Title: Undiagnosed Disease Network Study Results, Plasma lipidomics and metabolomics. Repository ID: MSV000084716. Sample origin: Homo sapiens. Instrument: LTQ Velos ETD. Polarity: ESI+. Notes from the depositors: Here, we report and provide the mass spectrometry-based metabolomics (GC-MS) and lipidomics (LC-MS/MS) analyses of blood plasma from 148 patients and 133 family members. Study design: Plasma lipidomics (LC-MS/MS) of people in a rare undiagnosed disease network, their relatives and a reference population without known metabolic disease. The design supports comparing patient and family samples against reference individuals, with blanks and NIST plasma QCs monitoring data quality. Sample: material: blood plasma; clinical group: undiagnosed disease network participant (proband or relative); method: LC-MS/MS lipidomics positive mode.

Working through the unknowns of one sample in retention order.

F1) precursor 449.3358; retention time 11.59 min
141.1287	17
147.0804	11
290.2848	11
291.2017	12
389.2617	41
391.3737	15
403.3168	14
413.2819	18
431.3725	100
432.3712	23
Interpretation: Ion formula probably C26H45N2O4+. A better scan would help confirm this. Some main peaks are unassigned, so the spectrum may be mixed.

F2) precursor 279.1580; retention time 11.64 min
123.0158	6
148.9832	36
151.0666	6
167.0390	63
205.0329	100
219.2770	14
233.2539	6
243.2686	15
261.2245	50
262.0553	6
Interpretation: The ion is C16H23O4+. A better scan would help confirm this. Some main peaks are unassigned, so the spectrum may be mixed.

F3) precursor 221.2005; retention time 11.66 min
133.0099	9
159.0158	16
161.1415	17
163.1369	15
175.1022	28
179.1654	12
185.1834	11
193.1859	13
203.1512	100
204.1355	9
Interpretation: Unassigned.

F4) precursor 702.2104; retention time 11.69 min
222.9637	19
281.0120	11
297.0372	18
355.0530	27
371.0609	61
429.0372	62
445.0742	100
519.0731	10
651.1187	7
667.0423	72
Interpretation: Reads as siloxane background ion. A better scan would help confirm this.

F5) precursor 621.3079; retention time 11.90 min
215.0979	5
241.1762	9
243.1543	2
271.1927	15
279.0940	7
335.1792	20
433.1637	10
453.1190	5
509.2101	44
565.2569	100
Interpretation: The ion is C33H51O7P2+. A better scan would help confirm this. Some main peaks are unassigned, so the spectrum may be mixed.

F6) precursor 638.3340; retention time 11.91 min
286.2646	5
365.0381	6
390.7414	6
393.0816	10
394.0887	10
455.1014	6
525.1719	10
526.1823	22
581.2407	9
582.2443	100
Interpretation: Ion formula probably C33H54NO7P2+. This ion alone may not settle the call. Some main peaks are unassigned, so the spectrum may be mixed.

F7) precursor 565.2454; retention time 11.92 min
104.1066	12
215.1427	35	C15H19O+
223.0515	71	C11H12O3P+
271.2051	44	C19H27O+
279.1137	66	C15H20O3P+
335.1764	22	C19H28O3P+
397.0595	12	C17H19O7P2+
453.1216	60	C21H27O7P2+
509.1841	100	C25H35O7P2+ (loss of C4H8)
565.2466	35	C29H43O7P2+ (precursor)
Interpretation: Ion formula probably C29H43O7P2+.

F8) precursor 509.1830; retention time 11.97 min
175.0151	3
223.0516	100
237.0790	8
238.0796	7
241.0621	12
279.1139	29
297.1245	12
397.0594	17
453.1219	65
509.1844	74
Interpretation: Reads as metal adduct ion.

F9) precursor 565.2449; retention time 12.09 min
104.1065	32
159.0801	12	C11H11O+
215.1425	33	C15H19O+
223.0513	72	C11H12O3P+
271.2050	42	C19H27O+
279.1136	65	C15H20O3P+
335.1760	19	C19H28O3P+
453.1215	60	C21H27O7P2+
509.1844	100	C25H35O7P2+ (loss of C4H8)
565.2462	35	C29H43O7P2+ (precursor)
Interpretation: Ion formula probably C29H43O7P2+.

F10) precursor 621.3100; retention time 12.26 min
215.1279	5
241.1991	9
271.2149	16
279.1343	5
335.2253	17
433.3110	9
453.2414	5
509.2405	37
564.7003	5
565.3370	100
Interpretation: The ion is C33H51O7P2+. A better scan would help confirm this. Some main peaks are unassigned, so the spectrum may be mixed.

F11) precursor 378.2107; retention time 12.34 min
97.0644	68	C6H9O+
99.0437	100	C5H7O2+
101.0587	35	C5H9O2+
109.1004	53	C8H13+
123.0803	77	C8H11O+
125.0593	44	C7H9O2+
127.0751	37	C7H11O2+
142.0990	42
238.0494	31
Interpretation: Ion formula probably C17H32NO8+. A better scan would help confirm this.

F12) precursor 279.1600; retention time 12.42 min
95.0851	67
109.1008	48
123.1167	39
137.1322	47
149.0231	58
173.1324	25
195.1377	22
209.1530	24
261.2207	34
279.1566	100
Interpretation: Fragments with one fitting formula: 173.1324 C13H17+, 137.1322 C10H17+, 123.1167 C9H15+, 109.1008 C8H13+, 95.0851 C7H11+.

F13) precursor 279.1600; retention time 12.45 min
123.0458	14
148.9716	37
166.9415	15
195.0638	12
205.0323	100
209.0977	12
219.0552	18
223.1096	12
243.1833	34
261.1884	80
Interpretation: Losses from the precursor: HCl to 243.1833.

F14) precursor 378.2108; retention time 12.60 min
97.0641	82	C6H9O+
99.0436	86	C5H7O2+
109.0646	58	C7H9O+
115.0750	58	C6H11O2+
123.0801	100	C8H11O+
141.0911	58	C8H13O2+
205.7684	49
209.2341	44
296.8801	45
360.2827	61
Interpretation: Ion formula probably C17H32NO8+. A better scan would help confirm this.

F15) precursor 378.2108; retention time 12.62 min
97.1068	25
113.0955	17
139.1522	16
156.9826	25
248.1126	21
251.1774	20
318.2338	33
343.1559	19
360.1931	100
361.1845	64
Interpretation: Ion formula probably C17H32NO8+. A better scan would help confirm this. Some main peaks are unassigned, so the spectrum may be mixed.

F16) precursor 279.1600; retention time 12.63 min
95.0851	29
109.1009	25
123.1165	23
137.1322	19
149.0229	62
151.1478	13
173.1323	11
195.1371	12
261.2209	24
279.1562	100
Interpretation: Fragments with one fitting formula: 173.1323 C13H17+, 151.1478 C11H19+, 137.1322 C10H17+, 123.1165 C9H15+, 109.1009 C8H13+, 95.0851 C7H11+.

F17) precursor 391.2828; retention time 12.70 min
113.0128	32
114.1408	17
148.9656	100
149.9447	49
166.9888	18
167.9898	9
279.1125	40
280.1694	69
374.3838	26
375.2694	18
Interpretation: Ion formula probably C24H39O4+. A better scan would help confirm this. Some main peaks are unassigned, so the spectrum may be mixed.

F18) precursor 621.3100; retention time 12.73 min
117.0096	7
363.1710	2	C20H28O4P+
377.0902	4	C15H23O7P2+
453.1216	2	C21H27O7P2+
479.1735	2	C24H33O6P2+
509.1840	10	C25H35O7P2+
535.2360	7	C28H41O6P2+ (loss of C5H10O)
565.2463	18	C29H43O7P2+ (loss of C4H8)
591.2986	4	C32H49O6P2+ (loss of CH2O)
621.3078	100	C33H51O7P2+ (precursor)
Interpretation: Likely formula C33H50O7P2 ([M+H]+, ion C33H51O7P2+). A better scan would help confirm this.
Ranked candidates for C33H50O7P2 [M+H]+: CC(C)(C)c1ccc(OP2OCC3(CO2)COP(=O)(Oc2ccc(C(C)(C)C)cc2C(C)(C)C)OC3)c(C(C)(C)C)c1, p=0.26 | CC(C)(C)c1ccc(OP2(=O)OCC3(CO2)COP(=O)(c2ccc(C(C)(C)C)cc2C(C)(C)C)OC3)c(C(C)(C)C)c1 (in silico), p=0.03 | other, p=0.71

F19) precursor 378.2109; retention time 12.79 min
97.0645	100	C6H9O+
99.0434	93	C5H7O2+
113.0597	55	C6H9O2+
113.8496	36
126.1522	34
141.0914	68	C8H13O2+
169.0997	36
177.8541	34
218.0304	34
360.2656	37
Interpretation: Ion formula probably C17H32NO8+. A better scan would help confirm this.

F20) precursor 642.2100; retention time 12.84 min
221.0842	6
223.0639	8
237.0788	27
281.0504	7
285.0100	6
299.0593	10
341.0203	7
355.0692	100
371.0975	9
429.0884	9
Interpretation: Reads as siloxane background ion.

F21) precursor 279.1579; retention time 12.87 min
95.0851	40	C7H11+
109.1008	40	C8H13+
121.1007	19	C9H13+
123.0802	21	C8H11O+
123.1165	34	C9H15+
137.0955	28	C9H13O+
137.1323	18	C10H17+
149.0230	96	C8H5O3+
261.2198	22
279.1562	100	C16H23O4+ (precursor)
Interpretation: Likely formula C16H22O4 ([M+H]+, ion C16H23O4+). Class: Benzene and substituted derivatives.
Ranked candidates for C16H22O4 [M+H]+: Dibutyl phthalate, CCCCOC(=O)c1ccccc1C(=O)OCCCC, p=0.30 | Diisobutyl phthalate, CC(C)COC(=O)c1ccccc1C(=O)OCC(C)C, p=0.10 | MEHP, CCCCC(CC)COC(=O)c1ccccc1C(=O)O, p=0.04 | other, p=0.56

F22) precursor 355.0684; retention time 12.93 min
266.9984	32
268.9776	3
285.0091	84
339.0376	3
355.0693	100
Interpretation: Reads as siloxane background ion.

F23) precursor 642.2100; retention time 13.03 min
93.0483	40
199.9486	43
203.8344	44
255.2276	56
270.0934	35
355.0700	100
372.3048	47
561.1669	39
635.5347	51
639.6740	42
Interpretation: Reads as siloxane background ion. A better scan would help confirm this.

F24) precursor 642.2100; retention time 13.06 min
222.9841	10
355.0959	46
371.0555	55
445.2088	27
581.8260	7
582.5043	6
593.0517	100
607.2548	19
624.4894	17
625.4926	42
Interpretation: Reads as siloxane background ion. A better scan would help confirm this.

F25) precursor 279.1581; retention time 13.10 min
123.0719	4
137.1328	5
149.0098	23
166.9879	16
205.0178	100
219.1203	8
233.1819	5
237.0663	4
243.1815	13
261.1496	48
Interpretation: The ion is C16H23O4+. A better scan would help confirm this. Some main peaks are unassigned, so the spectrum may be mixed.

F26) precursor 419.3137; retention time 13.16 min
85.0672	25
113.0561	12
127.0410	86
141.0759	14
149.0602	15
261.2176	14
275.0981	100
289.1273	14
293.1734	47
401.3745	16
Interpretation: The ion is C26H43O4+. A better scan would help confirm this. Some main peaks are unassigned, so the spectrum may be mixed.

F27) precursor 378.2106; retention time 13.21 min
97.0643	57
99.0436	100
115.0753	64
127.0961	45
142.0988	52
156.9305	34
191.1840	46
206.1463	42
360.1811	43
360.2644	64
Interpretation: Ion formula probably C17H32NO8+. A better scan would help confirm this.

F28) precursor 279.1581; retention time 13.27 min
95.0851	51	C7H11+
109.1007	38	C8H13+
123.0801	19	C8H11O+
123.1164	28	C9H15+
137.0957	26	C9H13O+
137.1320	23	C10H17+
149.0230	100	C8H5O3+
191.1041	17
261.2191	18
279.1558	98	C16H23O4+ (precursor)
Interpretation: Likely formula C16H22O4 ([M+H]+, ion C16H23O4+). Class: Benzene and substituted derivatives.
Ranked candidates for C16H22O4 [M+H]+: Dibutyl phthalate, CCCCOC(=O)c1ccccc1C(=O)OCCCC, p=0.20 | Diisobutyl phthalate, CC(C)COC(=O)c1ccccc1C(=O)OCC(C)C, p=0.11 | MEHP, CCCCC(CC)COC(=O)c1ccccc1C(=O)O, p=0.06 | Octyl hydrogen phthalate, CCCCCCCCOC(=O)c1ccccc1C(=O)O, p=0.04 | other, p=0.59

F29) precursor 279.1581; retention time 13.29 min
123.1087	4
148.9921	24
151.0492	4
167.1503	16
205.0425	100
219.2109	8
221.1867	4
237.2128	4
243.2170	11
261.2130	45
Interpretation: Ion formula probably C16H23O4+. A better scan would help confirm this. Some main peaks are unassigned, so the spectrum may be mixed.

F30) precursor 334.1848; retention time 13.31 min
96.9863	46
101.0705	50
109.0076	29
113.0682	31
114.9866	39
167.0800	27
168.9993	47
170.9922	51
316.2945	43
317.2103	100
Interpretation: Fragments with one fitting formula: 101.0705 C4H9N2O+.

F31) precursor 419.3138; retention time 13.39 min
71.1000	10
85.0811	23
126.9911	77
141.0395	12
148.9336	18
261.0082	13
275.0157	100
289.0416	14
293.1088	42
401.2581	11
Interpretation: The ion is C26H43O4+. A better scan would help confirm this. Some main peaks are unassigned, so the spectrum may be mixed.

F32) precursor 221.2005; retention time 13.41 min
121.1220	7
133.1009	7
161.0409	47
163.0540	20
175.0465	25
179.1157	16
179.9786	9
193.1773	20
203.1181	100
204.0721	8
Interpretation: Fragments with one fitting formula: 133.1009 C10H13+.

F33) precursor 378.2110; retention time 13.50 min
97.0645	100	C6H9O+
99.0436	94	C5H7O2+
101.0603	54	C5H9O2+
113.0598	46	C6H9O2+
115.0756	60	C6H11O2+
123.0804	71	C8H11O+
141.0914	70	C8H13O2+
152.8709	38
360.2126	43
360.2810	45
Interpretation: Ion formula probably C17H32NO8+. A better scan would help confirm this.

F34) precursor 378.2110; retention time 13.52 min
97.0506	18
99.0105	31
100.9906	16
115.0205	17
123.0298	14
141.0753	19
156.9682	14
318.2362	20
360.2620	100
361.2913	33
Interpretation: Ion formula probably C17H32NO8+. A better scan would help confirm this. Some main peaks are unassigned, so the spectrum may be mixed.
